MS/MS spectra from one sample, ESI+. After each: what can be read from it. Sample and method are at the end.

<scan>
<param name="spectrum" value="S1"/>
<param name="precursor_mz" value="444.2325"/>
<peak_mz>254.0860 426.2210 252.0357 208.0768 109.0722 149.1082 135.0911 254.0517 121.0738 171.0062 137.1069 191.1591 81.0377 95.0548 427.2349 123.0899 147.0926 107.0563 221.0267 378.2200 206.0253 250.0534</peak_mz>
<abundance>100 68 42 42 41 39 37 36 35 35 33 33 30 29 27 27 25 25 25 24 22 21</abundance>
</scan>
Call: Neutral losses: H2O to 426.2210. Fragments with one fitting formula: 137.1069 C8H13N2+. Eluted at 318 s.

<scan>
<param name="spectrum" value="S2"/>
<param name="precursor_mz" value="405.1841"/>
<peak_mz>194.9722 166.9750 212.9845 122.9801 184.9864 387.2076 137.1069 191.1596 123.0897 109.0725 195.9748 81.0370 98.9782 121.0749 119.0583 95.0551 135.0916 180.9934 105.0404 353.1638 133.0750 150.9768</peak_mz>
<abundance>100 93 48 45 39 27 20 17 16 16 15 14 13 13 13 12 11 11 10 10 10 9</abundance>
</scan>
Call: Fragments with one fitting formula: 137.1069 C8H13N2+. Eluted at 324 s.

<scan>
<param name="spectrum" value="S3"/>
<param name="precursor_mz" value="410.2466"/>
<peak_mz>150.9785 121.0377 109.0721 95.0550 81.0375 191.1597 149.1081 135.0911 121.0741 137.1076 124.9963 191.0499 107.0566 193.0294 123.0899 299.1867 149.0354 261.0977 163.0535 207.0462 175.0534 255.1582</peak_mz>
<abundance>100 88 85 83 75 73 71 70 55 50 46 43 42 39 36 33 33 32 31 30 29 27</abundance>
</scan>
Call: Fragments with one fitting formula: 137.1076 C8H13N2+. Eluted at 308 s.

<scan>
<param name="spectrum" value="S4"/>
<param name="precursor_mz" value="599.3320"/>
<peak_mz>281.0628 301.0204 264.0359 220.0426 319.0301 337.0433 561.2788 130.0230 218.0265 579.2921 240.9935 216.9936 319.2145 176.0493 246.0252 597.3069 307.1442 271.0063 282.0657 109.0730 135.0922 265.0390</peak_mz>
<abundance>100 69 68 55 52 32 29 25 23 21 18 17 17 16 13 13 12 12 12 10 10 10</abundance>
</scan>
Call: Not annotated. Eluted at 322 s.

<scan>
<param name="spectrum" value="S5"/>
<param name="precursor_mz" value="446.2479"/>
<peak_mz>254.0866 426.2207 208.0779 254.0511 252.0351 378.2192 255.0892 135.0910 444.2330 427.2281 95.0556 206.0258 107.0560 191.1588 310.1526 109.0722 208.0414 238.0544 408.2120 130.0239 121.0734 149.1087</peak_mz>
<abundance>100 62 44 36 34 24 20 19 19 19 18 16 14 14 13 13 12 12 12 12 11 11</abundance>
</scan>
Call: Unassigned. Eluted at 316 s.

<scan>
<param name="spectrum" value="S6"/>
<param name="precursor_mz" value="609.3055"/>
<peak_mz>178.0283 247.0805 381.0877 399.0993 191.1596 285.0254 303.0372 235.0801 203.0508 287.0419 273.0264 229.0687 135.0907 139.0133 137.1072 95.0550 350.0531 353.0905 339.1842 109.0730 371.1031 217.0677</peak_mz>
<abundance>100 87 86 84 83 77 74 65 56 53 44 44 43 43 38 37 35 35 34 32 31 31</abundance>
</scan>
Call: Fragments with one fitting formula: 139.0133 C5H3N2O3+, 137.1072 C8H13N2+. Eluted at 320 s.

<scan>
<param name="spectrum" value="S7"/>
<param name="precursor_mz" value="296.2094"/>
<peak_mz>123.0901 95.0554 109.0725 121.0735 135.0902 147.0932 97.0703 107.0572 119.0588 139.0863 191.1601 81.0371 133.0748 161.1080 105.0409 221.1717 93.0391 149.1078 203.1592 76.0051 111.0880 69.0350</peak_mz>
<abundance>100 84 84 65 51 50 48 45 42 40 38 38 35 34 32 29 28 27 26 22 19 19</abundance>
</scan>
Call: Fragments with one fitting formula: 149.1078 C9H13N2+. Eluted at 281 s.

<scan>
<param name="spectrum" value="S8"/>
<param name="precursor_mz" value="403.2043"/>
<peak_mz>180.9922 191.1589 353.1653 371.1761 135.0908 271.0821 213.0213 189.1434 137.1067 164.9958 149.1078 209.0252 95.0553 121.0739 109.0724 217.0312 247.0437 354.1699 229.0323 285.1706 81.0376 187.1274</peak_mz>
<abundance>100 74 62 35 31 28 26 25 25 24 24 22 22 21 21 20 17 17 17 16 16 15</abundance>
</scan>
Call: Best ion formula, uncertain: C25H27N2O3+. This scan alone may not settle the call. Some main peaks are unassigned, so the spectrum may be mixed. Eluted at 307 s.

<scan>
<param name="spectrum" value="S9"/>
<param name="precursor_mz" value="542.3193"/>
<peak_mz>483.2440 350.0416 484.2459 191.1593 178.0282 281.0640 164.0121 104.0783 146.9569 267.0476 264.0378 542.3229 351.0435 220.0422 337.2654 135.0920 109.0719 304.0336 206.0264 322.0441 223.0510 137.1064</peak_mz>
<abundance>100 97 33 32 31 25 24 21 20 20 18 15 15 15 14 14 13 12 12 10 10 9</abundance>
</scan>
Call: Neutral losses: C3H9N to 483.2440. Eluted at 293 s.

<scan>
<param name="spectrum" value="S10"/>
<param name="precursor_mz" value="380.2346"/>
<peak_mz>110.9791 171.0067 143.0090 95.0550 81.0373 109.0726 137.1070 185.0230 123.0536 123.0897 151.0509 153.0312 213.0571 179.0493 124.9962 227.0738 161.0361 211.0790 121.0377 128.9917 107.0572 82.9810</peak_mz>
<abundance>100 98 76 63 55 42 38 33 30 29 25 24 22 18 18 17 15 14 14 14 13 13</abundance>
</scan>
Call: Fragments with one fitting formula: 137.1070 C8H13N2+. Eluted at 319 s.

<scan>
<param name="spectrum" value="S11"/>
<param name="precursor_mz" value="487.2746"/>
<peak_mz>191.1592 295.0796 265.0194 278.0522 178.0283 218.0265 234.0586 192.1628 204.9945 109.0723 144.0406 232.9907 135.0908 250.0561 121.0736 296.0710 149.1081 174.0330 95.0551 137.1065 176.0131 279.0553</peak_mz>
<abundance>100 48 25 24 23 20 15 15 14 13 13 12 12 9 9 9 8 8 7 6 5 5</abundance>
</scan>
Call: Fragments with one fitting formula: 137.1065 C8H13N2+. Eluted at 325 s.

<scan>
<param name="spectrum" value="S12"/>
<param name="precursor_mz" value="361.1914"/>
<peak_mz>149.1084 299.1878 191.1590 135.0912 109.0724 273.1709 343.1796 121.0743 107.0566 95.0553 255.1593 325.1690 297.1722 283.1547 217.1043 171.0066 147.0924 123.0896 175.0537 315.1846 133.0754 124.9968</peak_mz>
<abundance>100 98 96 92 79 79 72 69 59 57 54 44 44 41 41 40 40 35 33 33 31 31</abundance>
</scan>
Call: Neutral losses: H2O to 343.1796, 2 H2O to 325.1690, CH2O2 to 315.1846. Fragments with one fitting formula: 133.0754 C8H9N2+. Eluted at 307 s.

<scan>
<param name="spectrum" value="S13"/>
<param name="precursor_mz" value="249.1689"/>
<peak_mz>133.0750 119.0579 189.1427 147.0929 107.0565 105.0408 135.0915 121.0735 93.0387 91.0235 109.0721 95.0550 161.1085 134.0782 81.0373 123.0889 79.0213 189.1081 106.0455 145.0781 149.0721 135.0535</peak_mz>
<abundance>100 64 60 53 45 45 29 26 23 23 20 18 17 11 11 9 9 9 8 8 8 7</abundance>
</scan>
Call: No annotation. Eluted at 290 s.

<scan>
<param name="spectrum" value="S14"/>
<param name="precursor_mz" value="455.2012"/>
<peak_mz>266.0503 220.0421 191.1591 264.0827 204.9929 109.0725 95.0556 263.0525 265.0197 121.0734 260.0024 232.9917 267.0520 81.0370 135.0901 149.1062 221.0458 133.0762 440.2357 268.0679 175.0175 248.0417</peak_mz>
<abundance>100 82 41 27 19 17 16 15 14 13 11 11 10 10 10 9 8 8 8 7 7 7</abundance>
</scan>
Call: Fragments with one fitting formula: 133.0762 C8H9N2+. Eluted at 325 s.

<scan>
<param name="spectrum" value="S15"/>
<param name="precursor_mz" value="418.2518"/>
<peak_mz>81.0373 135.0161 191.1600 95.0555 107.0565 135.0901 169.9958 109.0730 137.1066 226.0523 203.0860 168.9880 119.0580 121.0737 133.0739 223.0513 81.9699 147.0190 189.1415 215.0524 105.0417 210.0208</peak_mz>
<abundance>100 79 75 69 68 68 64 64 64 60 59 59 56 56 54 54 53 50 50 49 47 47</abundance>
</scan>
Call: Fragments with one fitting formula: 137.1066 C8H13N2+. Eluted at 284 s.

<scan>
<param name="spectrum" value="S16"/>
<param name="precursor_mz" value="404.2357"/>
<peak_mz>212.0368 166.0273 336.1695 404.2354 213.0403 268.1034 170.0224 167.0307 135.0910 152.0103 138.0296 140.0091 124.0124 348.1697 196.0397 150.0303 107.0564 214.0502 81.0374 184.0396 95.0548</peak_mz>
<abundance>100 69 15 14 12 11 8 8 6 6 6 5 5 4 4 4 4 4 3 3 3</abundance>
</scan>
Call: Fragments with one fitting formula: 138.0296 C5H4N3O2+. Eluted at 294 s.

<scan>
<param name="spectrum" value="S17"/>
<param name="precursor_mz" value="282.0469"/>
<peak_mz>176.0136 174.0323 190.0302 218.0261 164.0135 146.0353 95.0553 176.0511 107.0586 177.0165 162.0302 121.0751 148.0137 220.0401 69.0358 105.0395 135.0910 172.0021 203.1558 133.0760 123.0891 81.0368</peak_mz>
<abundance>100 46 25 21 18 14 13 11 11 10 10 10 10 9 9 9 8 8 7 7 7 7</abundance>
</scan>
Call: Unassigned. Eluted at 315 s.

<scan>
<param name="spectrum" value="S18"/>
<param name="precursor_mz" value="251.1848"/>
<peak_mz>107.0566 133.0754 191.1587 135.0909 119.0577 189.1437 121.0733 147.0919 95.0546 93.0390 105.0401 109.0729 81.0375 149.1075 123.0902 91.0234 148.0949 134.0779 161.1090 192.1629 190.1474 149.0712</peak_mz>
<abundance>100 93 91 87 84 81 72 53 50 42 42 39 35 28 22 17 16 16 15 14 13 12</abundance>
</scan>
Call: Fragments with one fitting formula: 133.0754 C8H9N2+. Eluted at 324 s.

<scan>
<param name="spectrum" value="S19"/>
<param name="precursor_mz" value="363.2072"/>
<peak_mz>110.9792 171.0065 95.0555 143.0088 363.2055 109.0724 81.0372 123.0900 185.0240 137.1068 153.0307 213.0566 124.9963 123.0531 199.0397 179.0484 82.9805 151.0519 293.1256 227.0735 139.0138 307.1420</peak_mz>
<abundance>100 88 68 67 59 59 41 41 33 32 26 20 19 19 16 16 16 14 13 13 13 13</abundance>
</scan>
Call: Fragments with one fitting formula: 139.0138 C5H3N2O3+, 137.1068 C8H13N2+. Eluted at 320 s.

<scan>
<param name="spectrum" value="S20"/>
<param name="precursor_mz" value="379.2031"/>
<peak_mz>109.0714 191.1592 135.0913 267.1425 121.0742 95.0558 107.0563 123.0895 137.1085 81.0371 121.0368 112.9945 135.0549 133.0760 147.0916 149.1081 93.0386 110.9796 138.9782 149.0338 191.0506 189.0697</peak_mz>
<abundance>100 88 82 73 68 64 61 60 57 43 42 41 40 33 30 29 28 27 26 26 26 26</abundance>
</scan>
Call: Best ion formula, uncertain: C23H27N2O3+. This ion alone may not settle the call. Some main peaks are unassigned, so the spectrum may be mixed. Eluted at 296 s.

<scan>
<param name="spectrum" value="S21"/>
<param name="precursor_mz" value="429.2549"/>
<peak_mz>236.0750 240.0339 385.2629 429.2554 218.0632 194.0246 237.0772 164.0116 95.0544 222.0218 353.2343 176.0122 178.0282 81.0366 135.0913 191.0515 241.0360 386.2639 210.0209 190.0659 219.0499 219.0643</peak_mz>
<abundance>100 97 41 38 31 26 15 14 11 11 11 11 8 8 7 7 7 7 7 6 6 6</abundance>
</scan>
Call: Neutral losses: CO2 to 385.2629. Eluted at 316 s.

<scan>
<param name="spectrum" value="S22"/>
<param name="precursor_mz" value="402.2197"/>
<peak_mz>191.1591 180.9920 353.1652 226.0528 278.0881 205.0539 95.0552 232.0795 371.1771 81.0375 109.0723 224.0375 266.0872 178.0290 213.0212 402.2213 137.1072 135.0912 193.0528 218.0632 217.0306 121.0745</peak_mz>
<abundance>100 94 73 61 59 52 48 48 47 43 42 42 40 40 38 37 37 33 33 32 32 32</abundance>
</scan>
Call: Neutral losses: CH5N to 371.1771. Fragments with one fitting formula: 137.1072 C8H13N2+. Eluted at 310 s.

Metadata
Source: Chroogomphus tometosus
Instrument: impact HD
Run details: material: mushroom fruiting body tissue; setting: wild collected, mushroom festival, rural; extract: methanol
Title: Mount Pisgah Mushrooms 2019 Samples
